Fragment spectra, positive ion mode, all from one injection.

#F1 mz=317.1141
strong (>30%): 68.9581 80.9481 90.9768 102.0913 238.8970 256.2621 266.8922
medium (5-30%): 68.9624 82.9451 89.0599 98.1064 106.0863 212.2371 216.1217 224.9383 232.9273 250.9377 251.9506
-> Fragments with one fitting formula: 106.0863 C4H12NO2+, 102.0913 C5H12NO+, 89.0599 C4H9O2+. It comes off at 4.3 min.

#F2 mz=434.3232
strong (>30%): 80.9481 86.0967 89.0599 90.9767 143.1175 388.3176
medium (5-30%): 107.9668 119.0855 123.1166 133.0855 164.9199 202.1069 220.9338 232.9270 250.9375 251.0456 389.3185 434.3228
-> Fragments with one fitting formula: 143.1175 C7H15N2O+, 133.0855 C6H13O3+, 119.0855 C9H11+, 89.0599 C4H9O2+, 86.0967 C5H12N+. Possible markers: 133.0855 (polyethylene glycol unit), 89.0599 (polyethylene glycol unit), 86.0967 (leucine or isoleucine immonium). It comes off at 4.3 min.

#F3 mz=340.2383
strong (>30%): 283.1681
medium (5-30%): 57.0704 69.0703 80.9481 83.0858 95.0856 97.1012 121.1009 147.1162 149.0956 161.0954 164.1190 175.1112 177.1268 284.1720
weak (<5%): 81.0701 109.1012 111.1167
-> Fragments with one fitting formula: 147.1162 C11H15+, 97.1012 C7H13+, 95.0856 C7H11+, 83.0858 C6H11+, 69.0703 C5H9+, 57.0704 C4H9+. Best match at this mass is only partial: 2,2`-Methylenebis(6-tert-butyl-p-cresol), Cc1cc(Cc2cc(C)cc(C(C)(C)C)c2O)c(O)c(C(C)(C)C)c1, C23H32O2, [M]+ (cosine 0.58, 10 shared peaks). It comes off at 4.3 min.

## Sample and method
Organism or sample type: Mus musculus
MS platform: Q Exactive Plus
Treatment: acetamiprid
Strain: Neuro-2a
Material: cells
Data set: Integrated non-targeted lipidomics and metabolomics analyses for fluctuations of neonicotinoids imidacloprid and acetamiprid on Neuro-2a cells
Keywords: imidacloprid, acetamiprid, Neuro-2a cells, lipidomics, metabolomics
